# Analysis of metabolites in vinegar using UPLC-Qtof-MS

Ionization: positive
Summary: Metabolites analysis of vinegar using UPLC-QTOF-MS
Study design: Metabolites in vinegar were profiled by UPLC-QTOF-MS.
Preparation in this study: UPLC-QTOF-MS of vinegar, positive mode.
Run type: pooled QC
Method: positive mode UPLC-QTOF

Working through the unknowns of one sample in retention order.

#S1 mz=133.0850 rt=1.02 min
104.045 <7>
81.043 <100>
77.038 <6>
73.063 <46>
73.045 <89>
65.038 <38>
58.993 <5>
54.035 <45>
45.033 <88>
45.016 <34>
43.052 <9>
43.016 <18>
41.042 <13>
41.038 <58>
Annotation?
By mass alone: 45.033 C2H5O+, 43.016 C2H3O+, 41.038 C3H5+.

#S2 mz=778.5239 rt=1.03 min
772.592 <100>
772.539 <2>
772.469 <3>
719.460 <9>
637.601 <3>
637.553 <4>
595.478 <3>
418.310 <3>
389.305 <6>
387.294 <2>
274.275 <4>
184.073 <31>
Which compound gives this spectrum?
Tentative composition C42H78NNaO8P+. Another ion of the same compound would help confirm this.

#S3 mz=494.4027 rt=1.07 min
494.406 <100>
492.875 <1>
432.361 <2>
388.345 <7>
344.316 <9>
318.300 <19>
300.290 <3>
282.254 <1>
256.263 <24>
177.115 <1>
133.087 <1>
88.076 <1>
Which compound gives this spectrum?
Tentative formulas, best first: C26H56NO7+ 0.60. If C26H56NO7+: peaks explained: 388.345 C22H46NO4+, 344.316 C20H42NO3+, 318.300 C18H40NO3+, 300.290 C18H38NO2+, 256.263 C16H34NO+.

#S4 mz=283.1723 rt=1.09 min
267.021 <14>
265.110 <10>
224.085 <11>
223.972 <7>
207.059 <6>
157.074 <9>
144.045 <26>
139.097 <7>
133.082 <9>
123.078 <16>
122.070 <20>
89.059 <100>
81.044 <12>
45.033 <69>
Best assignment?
Tentative composition C12H27O7+. Another ion of the same compound would help confirm this.
Peak assignments: 89.059 C4H9O2+; 45.033 C2H5O+

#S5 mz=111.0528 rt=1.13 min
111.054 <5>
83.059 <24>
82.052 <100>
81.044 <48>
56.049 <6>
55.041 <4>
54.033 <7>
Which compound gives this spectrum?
Ion C5H7N2O+, likely [M+H]+ of C5H6N2O; structure open.
Ranked candidates for C5H6N2O [M+H]+: Imidazole-4-acetaldehyde, O=CCc1c[nH]cn1: 35%; other: 65%
Peak assignments: 111.054 C5H7N2O+ (precursor); 83.059 C4H7N2+ (CO lost); 81.044 C4H5N2+ (CH2O lost); 56.049 C3H6N+ (C2HNO lost); 54.033 C3H4N+ (C2H3NO lost)

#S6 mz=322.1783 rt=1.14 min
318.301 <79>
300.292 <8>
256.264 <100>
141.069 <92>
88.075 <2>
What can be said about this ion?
Tentative composition C12H29NNaO7+. Another ion of the same compound would help confirm this. Some main peaks are unassigned, so the spectrum may be mixed.

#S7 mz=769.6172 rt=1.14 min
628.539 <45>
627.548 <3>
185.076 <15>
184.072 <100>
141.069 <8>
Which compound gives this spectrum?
Tentative composition C44H86N2O6P+.
Peak assignments: 628.539 C37H75NO4P+; 184.072 C5H15NO4P+; 141.069 C11H9+

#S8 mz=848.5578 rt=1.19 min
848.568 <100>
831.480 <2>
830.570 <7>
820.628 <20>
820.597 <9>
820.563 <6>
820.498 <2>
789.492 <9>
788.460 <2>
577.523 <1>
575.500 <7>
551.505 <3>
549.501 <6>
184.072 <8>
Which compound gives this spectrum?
Mass differences fit CO to 820.563, C3H9N to 789.492.

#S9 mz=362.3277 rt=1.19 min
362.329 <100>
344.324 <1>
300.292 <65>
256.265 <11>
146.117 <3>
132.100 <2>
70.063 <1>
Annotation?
[M+H]+ of C20H43NO4; a weak lead is CCCCCCCCCCCCN(CCOCCO)CCOCCO or something close to it. Class: Organonitrogen compounds.
Ranked candidates for C20H43NO4 [M+H]+: CCCCCCCCCCCCN(CCOCCO)CCOCCO: 52%; other: 48%
Peak assignments: 362.329 C20H44NO4+ (precursor); 300.292 C18H38NO2+ (C2H6O2 lost); 256.265 C16H34NO+; 146.117 C7H16NO2+

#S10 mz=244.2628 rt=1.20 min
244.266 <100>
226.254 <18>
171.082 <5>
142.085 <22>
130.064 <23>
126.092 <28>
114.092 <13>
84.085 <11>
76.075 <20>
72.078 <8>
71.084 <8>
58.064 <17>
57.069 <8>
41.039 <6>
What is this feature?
Mass differences fit H2O to 226.254. By mass alone: 76.075 C3H10NO+, 71.084 C5H11+, 58.064 C3H8N+, 57.069 C4H9+, 41.039 C3H5+.

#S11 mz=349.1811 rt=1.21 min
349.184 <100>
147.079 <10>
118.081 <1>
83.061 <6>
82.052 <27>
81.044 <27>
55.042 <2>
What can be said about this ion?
Ion formula C14H30NaO8+; adduct and structure open. Another ion of the same compound would help confirm this.

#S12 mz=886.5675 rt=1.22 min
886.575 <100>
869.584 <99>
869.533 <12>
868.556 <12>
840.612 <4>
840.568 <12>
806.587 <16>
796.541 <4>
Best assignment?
Mass differences fit H2O to 868.556, CH2O2 to 840.568.

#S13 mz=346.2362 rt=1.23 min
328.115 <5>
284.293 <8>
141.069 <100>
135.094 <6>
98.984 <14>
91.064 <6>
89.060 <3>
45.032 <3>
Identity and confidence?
Tentative composition C21H32NO3+.
Peak assignments: 141.069 C11H9+

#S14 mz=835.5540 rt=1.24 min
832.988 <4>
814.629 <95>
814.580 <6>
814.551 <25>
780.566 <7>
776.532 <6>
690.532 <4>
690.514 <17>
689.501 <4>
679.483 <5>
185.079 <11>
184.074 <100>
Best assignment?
Tentatively the lipid PC 38:8;O (C46H76NO9P, [M+NH4]+).

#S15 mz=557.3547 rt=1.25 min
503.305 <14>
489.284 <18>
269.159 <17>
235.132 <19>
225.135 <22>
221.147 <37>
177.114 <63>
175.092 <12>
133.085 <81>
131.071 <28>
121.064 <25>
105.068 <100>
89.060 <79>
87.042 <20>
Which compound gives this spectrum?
By mass alone: 89.060 C4H9O2+, 87.042 C4H7O2+. Commonly read as 89.060 (polyethylene glycol unit), though other structures fit.

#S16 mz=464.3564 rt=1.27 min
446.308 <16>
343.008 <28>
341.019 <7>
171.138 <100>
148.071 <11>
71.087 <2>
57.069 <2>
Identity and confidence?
[M+NH4]+ of C24H46O7; a weak lead is Tetraethylene glycol di(2-ethylhexanoate), CCCCC(CC)C(=O)OCCOCCOCCOCCOC(=O)C(CC)CCCC or something close to it.
Ranked candidates for C24H46O7 [M+NH4]+: Tetraethylene glycol di(2-ethylhexanoate), CCCCC(CC)C(=O)OCCOCCOCCOCCOC(=O)C(CC)CCCC: 33%; CCCCCCCC(=O)OCCOCCOCCOCCOC(=O)C(CC)CCCC: 3%; CC(C)CCCCC(=O)OCCOCCOCCOCCOC(=O)CCCCC(C)C: 3%; other: 61%
Peak assignments: 171.138 C10H19O2+

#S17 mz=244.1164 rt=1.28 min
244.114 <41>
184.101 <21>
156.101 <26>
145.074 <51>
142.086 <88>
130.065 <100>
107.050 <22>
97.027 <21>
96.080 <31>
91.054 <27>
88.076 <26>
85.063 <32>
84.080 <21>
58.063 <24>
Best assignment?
Tentative formulas, best first: C11H18NO5+ 0.67. The first would be C11H17NO5 as [M+H]+. If C11H18NO5+: fragment formulas: 156.101 C8H14NO2+, 142.086 C7H12NO2+, 130.065 C9H8N+, 107.050 C7H7O+, 97.027 C5H5O2+, 96.080 C6H10N+, 91.054 C7H7+, 88.076 C4H10NO+, 85.063 C5H9O+, 84.080 C5H10N+, 58.063 C3H8N+.

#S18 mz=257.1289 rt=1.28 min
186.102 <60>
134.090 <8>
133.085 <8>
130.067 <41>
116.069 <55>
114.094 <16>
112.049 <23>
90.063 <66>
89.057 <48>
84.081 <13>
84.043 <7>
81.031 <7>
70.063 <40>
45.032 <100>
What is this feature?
By mass alone: 116.069 C5H10NO2+, 84.081 C5H10N+, 70.063 C4H8N+, 45.032 C2H5O+. Commonly read as 70.063 (proline immonium), though other structures fit.

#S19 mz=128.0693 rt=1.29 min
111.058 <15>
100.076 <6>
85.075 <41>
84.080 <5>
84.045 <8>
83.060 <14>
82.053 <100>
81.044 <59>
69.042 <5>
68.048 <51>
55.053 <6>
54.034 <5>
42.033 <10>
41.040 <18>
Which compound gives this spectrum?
Tentative composition C6H10NO2+. This spectrum alone may not be enough to confirm it. Some main peaks are unassigned, so the spectrum may be mixed.

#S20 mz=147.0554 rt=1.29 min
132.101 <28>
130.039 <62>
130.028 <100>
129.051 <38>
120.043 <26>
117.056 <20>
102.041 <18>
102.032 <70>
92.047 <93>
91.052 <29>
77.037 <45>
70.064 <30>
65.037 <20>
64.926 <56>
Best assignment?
Mass differences fit NH3 to 130.028. Tentative formulas, best first: C8H7N2O+ 0.97. If C8H7N2O+: fragments: 120.043 C7H6NO+, 102.032 C7H4N+, 92.047 C6H6N+, 77.037 C6H5+, 65.037 C5H5+. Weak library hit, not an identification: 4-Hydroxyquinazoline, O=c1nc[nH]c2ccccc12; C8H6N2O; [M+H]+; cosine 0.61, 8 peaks.

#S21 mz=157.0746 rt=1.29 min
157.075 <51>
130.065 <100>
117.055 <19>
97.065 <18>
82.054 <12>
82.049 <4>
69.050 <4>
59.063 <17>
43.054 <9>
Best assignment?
Ion C10H9N2+, likely [M+H]+ of C10H8N2; structure open.
Ranked candidates for C10H8N2 [M+H]+: Indole-3-acetonitrile, N#CCc1c[nH]c2ccccc12: 47%; 4,4'-Bipyridine, c1cc(-c2ccncc2)ccn1: 6%; 3-(isocyanomethyl)-1H-indole, [C-]#[N+]Cc1c[nH]c2ccccc12: 5%; other: 42%
Peak assignments: 157.075 C10H9N2+ (precursor); 130.065 C9H8N+ (HCN lost)

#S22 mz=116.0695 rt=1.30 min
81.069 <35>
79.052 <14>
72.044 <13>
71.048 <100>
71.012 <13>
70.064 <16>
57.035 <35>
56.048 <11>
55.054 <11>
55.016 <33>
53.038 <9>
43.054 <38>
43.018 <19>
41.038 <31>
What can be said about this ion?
Ion C5H10NO2+, likely [M+H]+ of C5H9NO2; structure open.
Peak assignments: 72.044 C3H6NO+ (C2H4O lost); 71.048 C4H7O+ (CH3NO lost); 71.012 C3H3O2+ (C2H7N lost); 70.064 C4H8N+ (CH2O2 lost); 57.035 C3H5O+ (C2H5NO lost); 56.048 C3H6N+ (C2H4O2 lost); 55.054 C4H7+ (CH3NO2 lost); 55.016 C3H3O+ (C2H7NO lost); 53.038 C4H5+ (CH5NO2 lost); 43.054 C3H7+ (C2H3NO2 lost); 43.018 C2H3O+ (C3H7NO lost); 41.038 C3H5+ (C2H5NO2 lost)

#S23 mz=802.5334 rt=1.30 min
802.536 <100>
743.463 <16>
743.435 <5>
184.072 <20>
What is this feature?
Ion C46H77NO8P+, likely [M+H]+ of C46H76NO8P; structure open.
Peak assignments: 802.536 C46H77NO8P+ (precursor); 743.463 C43H68O8P+ (C3H9N lost); 184.072 C5H15NO4P+

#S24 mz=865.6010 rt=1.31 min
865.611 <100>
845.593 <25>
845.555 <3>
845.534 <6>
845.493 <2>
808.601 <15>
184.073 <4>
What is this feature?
Tentative composition C48H86N2O9P+.

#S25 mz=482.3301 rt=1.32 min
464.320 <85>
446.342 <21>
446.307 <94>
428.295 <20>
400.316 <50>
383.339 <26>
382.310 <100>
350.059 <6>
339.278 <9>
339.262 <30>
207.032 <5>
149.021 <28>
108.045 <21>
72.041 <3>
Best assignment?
Mass differences fit H2O to 464.320, 2 H2O to 446.307, 3 H2O to 428.295.

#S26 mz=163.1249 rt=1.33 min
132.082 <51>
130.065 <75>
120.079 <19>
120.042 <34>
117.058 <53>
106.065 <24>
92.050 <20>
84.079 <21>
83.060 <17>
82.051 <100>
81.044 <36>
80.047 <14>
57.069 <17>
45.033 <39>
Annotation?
Mass differences fit CH5N to 132.082. By mass alone: 57.069 C4H9+.

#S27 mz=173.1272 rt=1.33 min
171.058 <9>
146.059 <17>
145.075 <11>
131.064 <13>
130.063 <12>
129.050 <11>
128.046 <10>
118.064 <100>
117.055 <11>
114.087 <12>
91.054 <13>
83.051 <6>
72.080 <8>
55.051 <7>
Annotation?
Tentative composition C8H17N2O2+. Another ion of the same compound would help confirm this. Some main peaks are unassigned, so the spectrum may be mixed.

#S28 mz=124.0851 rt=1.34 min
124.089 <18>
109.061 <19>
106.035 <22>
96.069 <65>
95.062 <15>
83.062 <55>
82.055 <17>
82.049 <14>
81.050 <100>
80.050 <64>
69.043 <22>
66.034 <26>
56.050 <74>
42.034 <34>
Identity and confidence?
Tentative composition C6H10N3+. Another ion of the same compound would help confirm this.
Peak assignments: 95.062 C5H7N2+ (CH3N lost); 80.050 C5H6N+ (CH4N2 lost); 69.043 C3H5N2+ (C3H5N lost); 66.034 C4H4N+ (C2H6N2 lost); 56.050 C3H6N+ (C3H4N2 lost); 42.034 C2H4N+ (C4H6N2 lost)

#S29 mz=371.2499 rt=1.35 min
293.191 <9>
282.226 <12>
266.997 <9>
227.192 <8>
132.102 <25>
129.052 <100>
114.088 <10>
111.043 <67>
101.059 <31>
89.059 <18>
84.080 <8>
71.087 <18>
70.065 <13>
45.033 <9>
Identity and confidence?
By mass alone: 89.059 C4H9O2+, 84.080 C5H10N+, 71.087 C5H11+, 70.065 C4H8N+, 45.033 C2H5O+. Commonly read as 89.059 (polyethylene glycol unit), though other structures fit.
